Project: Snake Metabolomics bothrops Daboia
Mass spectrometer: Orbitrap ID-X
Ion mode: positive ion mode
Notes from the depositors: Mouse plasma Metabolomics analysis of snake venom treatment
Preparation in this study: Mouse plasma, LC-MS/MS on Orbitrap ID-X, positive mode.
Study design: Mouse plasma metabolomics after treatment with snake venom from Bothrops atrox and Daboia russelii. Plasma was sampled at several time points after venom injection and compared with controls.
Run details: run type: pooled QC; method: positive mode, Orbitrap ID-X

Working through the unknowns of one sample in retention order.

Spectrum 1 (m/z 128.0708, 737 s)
# s >20%
82.066 [C5H8N+ (CH2O2 lost)] 84.081 [C5H10N+ (CO2 lost)] 128.071 [C6H10NO2+ precursor]
# m 5-20%
51.940 55.054 [C4H7+ (C2H3NO2 lost)] 56.942 58.943 70.065 [C4H8N+ (C2H2O2 lost)] 85.084 90.115 98.975 99.970 100.076 [C5H10NO+ (CO lost)] 113.964 116.972
Interpretation: Tentative composition C6H10NO2+. The call may need more than this one scan.
Chance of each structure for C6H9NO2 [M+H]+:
  2,3,4,5-tetrahydropyridine-2-carboxylic acid, O=C(O)C1CCCC=N1: 0.10
  other: 0.90

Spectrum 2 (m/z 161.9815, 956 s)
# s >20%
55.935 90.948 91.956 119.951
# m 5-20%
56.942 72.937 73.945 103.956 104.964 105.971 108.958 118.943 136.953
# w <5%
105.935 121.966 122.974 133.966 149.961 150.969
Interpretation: Reads as inorganic or metal-containing ion.

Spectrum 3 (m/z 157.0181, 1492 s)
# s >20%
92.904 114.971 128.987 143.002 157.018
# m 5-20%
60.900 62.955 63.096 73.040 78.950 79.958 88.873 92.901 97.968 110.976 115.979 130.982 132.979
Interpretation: Reads as inorganic or metal-containing ion.

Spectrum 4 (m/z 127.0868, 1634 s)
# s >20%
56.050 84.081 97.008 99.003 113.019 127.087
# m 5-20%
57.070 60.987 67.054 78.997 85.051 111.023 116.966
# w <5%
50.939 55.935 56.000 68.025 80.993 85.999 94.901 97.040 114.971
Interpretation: C6H11N2O+; most likely C6H10N2O as [M+H]+. No structure assigned.

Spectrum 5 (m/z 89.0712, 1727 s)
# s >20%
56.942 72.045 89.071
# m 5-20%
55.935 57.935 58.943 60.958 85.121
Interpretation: C3H9N2O+; most likely C3H8N2O as [M+H]+. No structure assigned.

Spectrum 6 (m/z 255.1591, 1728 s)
# s >20%
57.070 [C4H9+] 73.040 95.086 [C7H11+] 109.101 [C8H13+] 111.081 [C7H11O+] 149.132 [C11H17+] 151.148 [C11H19+] 195.138 [C12H19O2+ (C2H4O2 lost)]
# m 5-20%
55.054 [C4H7+] 61.040 67.054 [C5H7+] 69.070 [C5H9+] 81.070 [C6H9+] 83.086 [C6H11+] 107.086 [C8H11+] 121.101 [C9H13+] 123.117 [C9H15+] 125.096 [C8H13O+] 135.081 [C9H11O+] 137.096 [C9H13O+] 139.076 [C8H11O2+] 167.143 [C11H19O+ (C3H4O3 lost)]
Interpretation: C14H23O4+; most likely C14H22O4 as [M+H]+. No structure assigned.

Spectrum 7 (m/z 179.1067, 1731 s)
# s >20%
57.034 [C3H5O+] 151.076 [C9H11O2+ (C2H4 lost)] 179.107 [C11H15O2+ precursor]
# m 5-20%
91.055 [C7H7+ (C4H8O2 lost)] 105.070 [C8H9+ (C3H6O2 lost)] 133.065 [C9H9O+ (C2H6O lost)]
# w <5%
56.914 70.020 95.086 [C7H11+ (C4H4O2 lost)]
Interpretation: C11H15O2+; most likely C11H14O2 as [M+H]+. No structure assigned.

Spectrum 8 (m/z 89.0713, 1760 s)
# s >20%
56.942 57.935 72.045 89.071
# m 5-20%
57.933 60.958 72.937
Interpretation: C3H9N2O+; most likely C3H8N2O as [M+H]+. No structure assigned.

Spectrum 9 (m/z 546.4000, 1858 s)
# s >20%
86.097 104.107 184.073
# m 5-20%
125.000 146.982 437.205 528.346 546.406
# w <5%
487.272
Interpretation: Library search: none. No confident formula.

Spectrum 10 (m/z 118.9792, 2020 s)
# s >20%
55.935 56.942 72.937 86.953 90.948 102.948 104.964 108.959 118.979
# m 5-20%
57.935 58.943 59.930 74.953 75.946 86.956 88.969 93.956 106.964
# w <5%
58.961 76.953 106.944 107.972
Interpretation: Reads as inorganic or metal-containing ion.
